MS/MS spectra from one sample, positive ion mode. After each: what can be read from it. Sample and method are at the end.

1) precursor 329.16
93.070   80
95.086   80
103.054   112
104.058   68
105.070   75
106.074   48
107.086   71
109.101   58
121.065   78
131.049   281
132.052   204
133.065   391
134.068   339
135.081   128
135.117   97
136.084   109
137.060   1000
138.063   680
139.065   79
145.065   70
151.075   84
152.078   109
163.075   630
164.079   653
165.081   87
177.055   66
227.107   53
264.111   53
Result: Small ions: 135.081 C9H11O+, 121.065 C8H9O+, 109.101 C8H13+, 107.086 C8H11+, 105.070 C8H9+, 103.054 C8H7+, 95.086 C7H11+, 93.070 C7H9+. Eluted at 216 s.

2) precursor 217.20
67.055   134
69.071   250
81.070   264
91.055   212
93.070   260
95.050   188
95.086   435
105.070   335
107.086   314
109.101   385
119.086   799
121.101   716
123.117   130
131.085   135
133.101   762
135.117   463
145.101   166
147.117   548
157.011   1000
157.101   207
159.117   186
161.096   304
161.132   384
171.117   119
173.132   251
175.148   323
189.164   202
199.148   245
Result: Unassigned. Eluted at 221 s.

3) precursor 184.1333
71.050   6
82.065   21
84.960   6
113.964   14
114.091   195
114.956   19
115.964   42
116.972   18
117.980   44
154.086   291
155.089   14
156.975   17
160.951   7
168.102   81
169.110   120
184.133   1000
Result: Small ions: 114.091 C6H12NO+, 82.065 C5H8N+. Eluted at 230 s.

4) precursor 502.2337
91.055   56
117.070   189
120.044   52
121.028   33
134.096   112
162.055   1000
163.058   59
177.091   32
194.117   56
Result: Small ions: 134.096 C9H12N+, 117.070 C9H9+, 91.055 C7H7+. Eluted at 237 s.

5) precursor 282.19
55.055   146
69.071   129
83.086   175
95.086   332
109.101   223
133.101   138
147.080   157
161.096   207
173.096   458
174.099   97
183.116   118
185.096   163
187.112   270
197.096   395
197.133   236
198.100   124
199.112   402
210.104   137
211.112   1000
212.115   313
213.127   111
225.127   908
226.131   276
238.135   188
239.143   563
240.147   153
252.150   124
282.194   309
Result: Small ions: 109.101 C8H13+, 95.086 C7H11+, 83.086 C6H11+, 69.071 C5H9+, 55.055 C4H7+. Eluted at 239 s.

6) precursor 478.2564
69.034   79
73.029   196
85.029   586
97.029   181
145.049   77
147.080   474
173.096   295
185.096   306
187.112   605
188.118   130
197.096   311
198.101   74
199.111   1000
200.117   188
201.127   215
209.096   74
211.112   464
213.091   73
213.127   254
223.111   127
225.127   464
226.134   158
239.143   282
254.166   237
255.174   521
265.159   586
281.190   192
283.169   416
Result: Small ions: 97.029 C5H5O2+, 85.029 C4H5O2+, 73.029 C3H5O2+, 69.034 C4H5O+. Eluted at 239 s.

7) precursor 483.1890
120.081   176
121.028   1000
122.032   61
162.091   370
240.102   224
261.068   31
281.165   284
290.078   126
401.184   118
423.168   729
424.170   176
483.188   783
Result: Small ions: 120.081 C8H10N+. Possible markers: 120.081 (phenylalanine immonium). Eluted at 241 s.

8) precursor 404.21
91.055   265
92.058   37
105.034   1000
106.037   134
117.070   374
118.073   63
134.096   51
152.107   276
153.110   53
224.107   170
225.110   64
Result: Small ions: 152.107 C9H14NO+, 134.096 C9H12N+, 117.070 C9H9+, 91.055 C7H7+. Possible markers: 91.055 (benzyl or tropylium). Eluted at 243 s.

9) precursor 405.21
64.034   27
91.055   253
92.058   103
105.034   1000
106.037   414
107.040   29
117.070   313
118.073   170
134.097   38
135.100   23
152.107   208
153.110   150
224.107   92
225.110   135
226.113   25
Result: Small ions: 152.107 C9H14NO+, 117.070 C9H9+, 91.055 C7H7+. Possible markers: 91.055 (benzyl or tropylium). Eluted at 245 s.

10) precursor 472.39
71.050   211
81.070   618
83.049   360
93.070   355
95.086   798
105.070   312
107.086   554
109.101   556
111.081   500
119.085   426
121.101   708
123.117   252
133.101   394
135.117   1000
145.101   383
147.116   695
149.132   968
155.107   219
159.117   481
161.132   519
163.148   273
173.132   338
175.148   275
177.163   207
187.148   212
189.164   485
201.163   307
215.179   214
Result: Small ions: 163.148 C12H19+, 161.132 C12H17+, 159.117 C12H15+, 149.132 C11H17+, 145.101 C11H13+, 123.117 C9H15+, 119.085 C9H11+, 111.081 C7H11O+, 109.101 C8H13+, 107.086 C8H11+, 105.070 C8H9+, 95.086 C7H11+, 93.070 C7H9+, 83.049 C5H7O+, 81.070 C6H9+, 71.050 C4H7O+. Eluted at 261 s.

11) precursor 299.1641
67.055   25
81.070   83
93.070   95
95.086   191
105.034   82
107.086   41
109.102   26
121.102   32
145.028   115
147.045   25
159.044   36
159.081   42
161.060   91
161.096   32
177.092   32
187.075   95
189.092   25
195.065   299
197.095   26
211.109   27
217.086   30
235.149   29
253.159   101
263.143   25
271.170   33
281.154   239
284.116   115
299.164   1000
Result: Small ions: 109.102 C8H13+, 107.086 C8H11+, 95.086 C7H11+, 93.070 C7H9+, 81.070 C6H9+, 67.055 C5H7+. Eluted at 265 s.

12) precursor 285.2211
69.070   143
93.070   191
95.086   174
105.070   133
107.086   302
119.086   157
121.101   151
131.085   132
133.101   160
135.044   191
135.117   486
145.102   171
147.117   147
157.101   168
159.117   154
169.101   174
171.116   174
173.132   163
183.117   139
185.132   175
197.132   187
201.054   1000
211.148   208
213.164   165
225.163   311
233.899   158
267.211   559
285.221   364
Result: Small ions: 173.132 C13H17+, 169.101 C13H13+, 159.117 C12H15+, 157.101 C12H13+, 145.102 C11H13+, 131.085 C10H11+, 119.086 C9H11+, 107.086 C8H11+, 105.070 C8H9+, 95.086 C7H11+, 93.070 C7H9+, 69.070 C5H9+. Eluted at 273 s.

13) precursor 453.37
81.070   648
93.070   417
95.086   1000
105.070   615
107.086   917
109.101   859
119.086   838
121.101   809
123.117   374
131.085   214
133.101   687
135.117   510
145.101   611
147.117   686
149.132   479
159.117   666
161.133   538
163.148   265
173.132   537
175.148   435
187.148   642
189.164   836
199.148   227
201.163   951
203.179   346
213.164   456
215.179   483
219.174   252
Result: Small ions: 173.132 C13H17+, 163.148 C12H19+, 161.133 C12H17+, 159.117 C12H15+, 149.132 C11H17+, 145.101 C11H13+, 131.085 C10H11+, 123.117 C9H15+, 119.086 C9H11+, 109.101 C8H13+, 107.086 C8H11+, 105.070 C8H9+, 95.086 C7H11+, 93.070 C7H9+, 81.070 C6H9+. Eluted at 273 s.

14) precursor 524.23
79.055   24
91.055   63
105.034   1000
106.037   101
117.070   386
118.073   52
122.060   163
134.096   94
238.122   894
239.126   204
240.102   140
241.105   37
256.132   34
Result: Small ions: 134.096 C9H12N+, 122.060 C7H8NO+, 117.070 C9H9+, 91.055 C7H7+. Eluted at 278 s.

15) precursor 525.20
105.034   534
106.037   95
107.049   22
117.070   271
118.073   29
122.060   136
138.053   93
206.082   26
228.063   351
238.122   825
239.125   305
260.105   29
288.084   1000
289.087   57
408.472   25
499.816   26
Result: Small ions: 117.070 C9H9+. Eluted at 279 s.

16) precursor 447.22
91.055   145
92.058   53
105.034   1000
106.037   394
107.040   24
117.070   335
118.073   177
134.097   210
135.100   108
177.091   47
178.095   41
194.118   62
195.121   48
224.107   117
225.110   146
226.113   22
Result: Small ions: 134.097 C9H12N+, 117.070 C9H9+, 91.055 C7H7+. Eluted at 280 s.

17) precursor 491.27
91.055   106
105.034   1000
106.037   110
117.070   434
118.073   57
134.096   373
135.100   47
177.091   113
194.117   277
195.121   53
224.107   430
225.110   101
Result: Small ions: 134.096 C9H12N+, 117.070 C9H9+, 91.055 C7H7+. Eluted at 281 s.

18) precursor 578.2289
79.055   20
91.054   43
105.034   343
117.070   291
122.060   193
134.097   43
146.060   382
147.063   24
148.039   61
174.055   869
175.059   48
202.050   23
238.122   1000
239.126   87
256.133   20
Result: Small ions: 122.060 C7H8NO+, 117.070 C9H9+. Eluted at 288 s.

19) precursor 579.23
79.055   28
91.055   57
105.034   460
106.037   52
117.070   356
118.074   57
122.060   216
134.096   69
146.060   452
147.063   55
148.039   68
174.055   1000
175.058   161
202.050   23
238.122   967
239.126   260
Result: Tentative composition C34H32N3O6+. The selected precursor is its M+1 isotope peak. Confidence 0.74. Eluted at 289 s.

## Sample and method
Source: Euphorbiaceae
Instrument: Q-Exactive Plus
Preparation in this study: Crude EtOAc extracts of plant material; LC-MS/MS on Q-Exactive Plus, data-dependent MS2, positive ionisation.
Extract: ethyl acetate
Setting: New Caledonia
Method: Q-Exactive Plus, ddMS2, positive mode
Material: plant crude extract
Data set: New Caledonian Euphorbiaceae part2
